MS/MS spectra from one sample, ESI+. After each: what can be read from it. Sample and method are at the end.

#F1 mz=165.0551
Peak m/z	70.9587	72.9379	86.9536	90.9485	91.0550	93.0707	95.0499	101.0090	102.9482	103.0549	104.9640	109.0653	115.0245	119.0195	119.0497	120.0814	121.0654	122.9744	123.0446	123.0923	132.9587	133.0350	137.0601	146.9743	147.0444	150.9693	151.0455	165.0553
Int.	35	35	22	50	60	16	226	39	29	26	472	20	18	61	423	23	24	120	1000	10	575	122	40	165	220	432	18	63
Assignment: Composition C9H9O3+; not identified further. Retention time: 71 s.

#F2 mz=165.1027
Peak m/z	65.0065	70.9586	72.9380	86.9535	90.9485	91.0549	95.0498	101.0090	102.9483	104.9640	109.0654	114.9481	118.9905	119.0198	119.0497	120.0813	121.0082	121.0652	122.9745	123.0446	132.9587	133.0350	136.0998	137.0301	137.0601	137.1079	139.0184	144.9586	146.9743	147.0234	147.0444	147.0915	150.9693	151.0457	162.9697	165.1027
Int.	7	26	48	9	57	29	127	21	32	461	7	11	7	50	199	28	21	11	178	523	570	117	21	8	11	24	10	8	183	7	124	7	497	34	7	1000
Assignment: Ion formula probably C9H13N2O+. Much of the strong signal is not assigned to this ion. Retention time: 76 s.

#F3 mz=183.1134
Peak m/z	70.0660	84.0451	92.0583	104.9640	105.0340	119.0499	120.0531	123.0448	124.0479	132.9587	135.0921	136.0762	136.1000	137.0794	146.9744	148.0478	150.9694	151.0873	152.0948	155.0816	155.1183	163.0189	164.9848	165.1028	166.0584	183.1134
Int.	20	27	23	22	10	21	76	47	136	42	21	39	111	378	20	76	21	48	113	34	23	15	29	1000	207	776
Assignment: Ion formula probably C9H15N2O2+. Confidence 0.51. Retention time: 74 s.
Peak assignments: m/z 123.0448 C7H7O2+ (loss of C2H8N2) | m/z 136.1000 C8H12N2+• | m/z 151.0873 C8H11N2O+ (loss of CH4O) | m/z 152.0948 C8H12N2O+• | m/z 165.1028 C9H13N2O+ (loss of H2O) | m/z 183.1134 C9H15N2O2+ (precursor)

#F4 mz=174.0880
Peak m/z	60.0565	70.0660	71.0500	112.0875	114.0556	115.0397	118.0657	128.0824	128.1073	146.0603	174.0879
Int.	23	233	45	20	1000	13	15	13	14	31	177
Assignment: [M+H]+ of C6H11N3O3; best candidate, uncertain: 2-oxoarginine, N=C(N)NCCCC(=O)C(=O)O. Likely class: Carboxylic acids and derivatives. Confidence 0.70. Retention time: 55 s.
Possible structures for C6H11N3O3 [M+H]+ (probability): 2-oxoarginine, N=C(N)NCCCC(=O)C(=O)O: 70% | not listed: 30%
Peak assignments: m/z 70.0660 C4H8N+ | m/z 71.0500 C4H7O+ | m/z 114.0556 C5H8NO2+ (loss of CH4N2O) | m/z 174.0879 C6H12N3O3+ (precursor)

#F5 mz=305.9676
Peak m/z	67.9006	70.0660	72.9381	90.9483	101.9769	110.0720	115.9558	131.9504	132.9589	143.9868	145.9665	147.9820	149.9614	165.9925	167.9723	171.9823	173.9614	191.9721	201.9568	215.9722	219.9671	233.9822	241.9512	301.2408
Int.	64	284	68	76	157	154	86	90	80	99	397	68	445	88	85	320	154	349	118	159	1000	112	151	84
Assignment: Likely inorganic or metal-containing ion. Confidence 0.65. Retention time: 66 s.

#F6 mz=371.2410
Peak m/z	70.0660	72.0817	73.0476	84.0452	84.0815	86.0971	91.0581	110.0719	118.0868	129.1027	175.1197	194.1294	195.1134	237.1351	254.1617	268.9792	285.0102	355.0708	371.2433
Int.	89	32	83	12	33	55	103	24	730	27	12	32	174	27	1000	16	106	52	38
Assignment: Small ions: 118.0868 C5H12NO2+, 86.0971 C5H12N+. Retention time: 49 s.

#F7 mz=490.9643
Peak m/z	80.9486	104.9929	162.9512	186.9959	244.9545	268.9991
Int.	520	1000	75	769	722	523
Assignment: Likely salt cluster ion: C10H15O10ClNa7+. Confidence 0.83. Retention time: 42 s.

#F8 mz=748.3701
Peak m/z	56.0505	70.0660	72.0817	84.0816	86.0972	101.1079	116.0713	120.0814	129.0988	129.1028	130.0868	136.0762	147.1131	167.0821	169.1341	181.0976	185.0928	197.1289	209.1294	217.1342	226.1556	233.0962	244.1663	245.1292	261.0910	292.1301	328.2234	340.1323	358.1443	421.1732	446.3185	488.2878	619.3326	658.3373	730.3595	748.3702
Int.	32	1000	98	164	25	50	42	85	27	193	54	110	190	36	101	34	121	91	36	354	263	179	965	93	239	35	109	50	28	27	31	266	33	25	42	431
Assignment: C35H54N7O9S+; most likely C35H53N7O9S as [M+H]+. No structure assigned. Confidence 0.82. Retention time: 50 s.
Possible structures for C35H53N7O9S [M+H]+ (probability): CSCCC(NC(=O)C(N)CCC(=O)O)C(=O)N1CCCC1C(=O)NC(Cc1ccccc1)C(=O)N1CCCC1C(=O)NC(CCCCN)C(=O)O: 49% | not listed: 51%
Peak assignments: m/z 70.0660 C4H8N+ | m/z 72.0817 C4H10N+ | m/z 84.0816 C5H10N+ | m/z 101.1079 C5H13N2+ | m/z 116.0713 C5H10NO2+ | m/z 120.0814 C8H10N+ | m/z 129.1028 C6H13N2O+ | m/z 130.0868 C6H12NO2+ | m/z 136.0762 C8H10NO+ | m/z 147.1131 C6H15N2O2+ | m/z 169.1341 C9H17N2O+ | m/z 185.0928 C8H13N2O3+ | m/z 197.1289 C10H17N2O2+ | m/z 217.1342 C13H17N2O+ | m/z 226.1556 C11H20N3O2+ | m/z 244.1663 C11H22N3O3+ | m/z 245.1292 C14H17N2O2+ | m/z 328.2234 C16H30N3O4+ | m/z 340.1323 C19H14N7+ | m/z 748.3702 C35H54N7O9S+ (precursor)

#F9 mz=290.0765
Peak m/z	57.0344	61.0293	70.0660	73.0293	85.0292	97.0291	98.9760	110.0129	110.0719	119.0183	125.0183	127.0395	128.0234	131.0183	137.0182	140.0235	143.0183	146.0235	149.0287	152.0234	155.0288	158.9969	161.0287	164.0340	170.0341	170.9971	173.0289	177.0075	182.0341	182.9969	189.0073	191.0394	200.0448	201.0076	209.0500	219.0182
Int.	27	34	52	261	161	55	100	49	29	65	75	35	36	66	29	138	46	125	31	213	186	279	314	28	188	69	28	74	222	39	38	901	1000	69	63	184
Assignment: Small ions: 97.0291 C5H5O2+, 85.0292 C4H5O2+. Retention time: 50 s.

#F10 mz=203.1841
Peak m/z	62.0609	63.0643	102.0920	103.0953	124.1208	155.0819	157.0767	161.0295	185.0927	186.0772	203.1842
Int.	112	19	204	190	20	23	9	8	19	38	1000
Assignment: Composition C11H24NO2+; not identified further. Likely class: Piperidines. The selected precursor is its M+1 isotope peak. Confidence 0.98. Retention time: 55 s.

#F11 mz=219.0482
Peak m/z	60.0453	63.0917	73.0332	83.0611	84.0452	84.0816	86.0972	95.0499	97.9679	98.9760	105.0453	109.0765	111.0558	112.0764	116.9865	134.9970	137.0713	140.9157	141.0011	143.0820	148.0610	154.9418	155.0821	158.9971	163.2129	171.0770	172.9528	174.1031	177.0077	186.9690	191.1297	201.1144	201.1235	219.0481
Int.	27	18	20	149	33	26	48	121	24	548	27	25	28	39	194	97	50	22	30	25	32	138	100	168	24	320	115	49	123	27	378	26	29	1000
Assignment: Composition C12H11O2S+; not identified further. A better scan would help confirm this. Much of the strong signal is not assigned to this ion. Retention time: 55 s.

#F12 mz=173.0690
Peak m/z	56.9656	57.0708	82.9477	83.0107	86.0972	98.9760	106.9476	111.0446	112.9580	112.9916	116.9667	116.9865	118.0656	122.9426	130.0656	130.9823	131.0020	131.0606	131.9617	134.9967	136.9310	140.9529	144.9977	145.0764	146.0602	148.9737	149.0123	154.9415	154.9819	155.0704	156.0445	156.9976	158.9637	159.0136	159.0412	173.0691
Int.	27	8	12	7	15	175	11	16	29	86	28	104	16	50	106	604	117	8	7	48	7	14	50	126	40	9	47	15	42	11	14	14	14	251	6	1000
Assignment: Unassigned. Retention time: 73 s.

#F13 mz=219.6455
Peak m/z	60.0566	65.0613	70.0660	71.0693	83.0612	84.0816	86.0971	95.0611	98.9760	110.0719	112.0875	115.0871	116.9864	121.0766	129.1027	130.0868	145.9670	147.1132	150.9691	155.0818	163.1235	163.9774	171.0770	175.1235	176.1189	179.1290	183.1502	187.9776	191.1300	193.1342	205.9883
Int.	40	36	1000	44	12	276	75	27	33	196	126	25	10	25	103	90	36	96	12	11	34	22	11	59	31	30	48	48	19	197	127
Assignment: Unassigned. Retention time: 65 s.

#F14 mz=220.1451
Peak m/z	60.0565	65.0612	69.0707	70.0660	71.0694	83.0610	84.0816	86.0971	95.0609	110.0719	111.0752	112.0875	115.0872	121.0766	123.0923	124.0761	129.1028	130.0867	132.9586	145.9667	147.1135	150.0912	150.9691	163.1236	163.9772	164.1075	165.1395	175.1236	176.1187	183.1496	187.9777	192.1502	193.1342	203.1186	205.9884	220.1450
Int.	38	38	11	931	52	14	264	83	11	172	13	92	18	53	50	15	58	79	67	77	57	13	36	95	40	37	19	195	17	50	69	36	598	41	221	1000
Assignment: C12H18N3O+; most likely C12H17N3O as [M+H]+. No structure assigned. Confidence 0.76. Retention time: 66 s.
Peak assignments: m/z 70.0660 C4H8N+ | m/z 84.0816 C5H10N+ | m/z 86.0971 C5H12N+ | m/z 110.0719 C5H8N3+ | m/z 112.0875 C5H10N3+ | m/z 121.0766 C7H9N2+ (loss of C5H9NO) | m/z 123.0923 C7H11N2+ (loss of C5H7NO) | m/z 129.1028 C6H13N2O+ (loss of C6H5N) | m/z 163.1236 C10H15N2+ (loss of C2H3NO) | m/z 175.1236 C11H15N2+ (loss of CH3NO) | m/z 193.1342 C11H17N2O+ (loss of HCN) | m/z 203.1186 C12H15N2O+ (loss of NH3) | m/z 220.1450 C12H18N3O+ (precursor)

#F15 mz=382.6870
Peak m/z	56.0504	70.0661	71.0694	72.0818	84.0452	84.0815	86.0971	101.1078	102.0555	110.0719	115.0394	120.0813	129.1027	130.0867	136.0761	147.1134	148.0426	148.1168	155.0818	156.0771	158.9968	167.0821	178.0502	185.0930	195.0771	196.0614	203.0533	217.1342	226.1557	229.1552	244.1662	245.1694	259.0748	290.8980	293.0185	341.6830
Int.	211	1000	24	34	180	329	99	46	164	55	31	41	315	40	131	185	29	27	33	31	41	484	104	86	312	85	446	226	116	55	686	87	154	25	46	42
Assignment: Small ions: 167.0821 C8H11N2O2+, 147.1134 C6H15N2O2+, 136.0761 C8H10NO+, 129.1027 C6H13N2O+, 110.0719 C5H8N3+, 102.0555 C4H8NO2+, 86.0971 C5H12N+, 84.0815 C5H10N+, 84.0452 C4H6NO+. Often a marker: 84.0815 (lysine or pipecolate immonium), 84.0452 (glutamate or glutamine fragment); isomers are possible. Retention time: 53 s.

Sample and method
Species: Erwinia endophytica
Mass spectrometer: Q Exactive
Preparation in this study: Strains cultured, extracted and analyzed by LC-MS/MS on a Q Exactive.
Sample metadata: strain: BSTT30
Study: Tiny Earth JGI strains Batch 1
Keywords: Tiny Earth, JGI, Antibiotic Discovery
MassIVE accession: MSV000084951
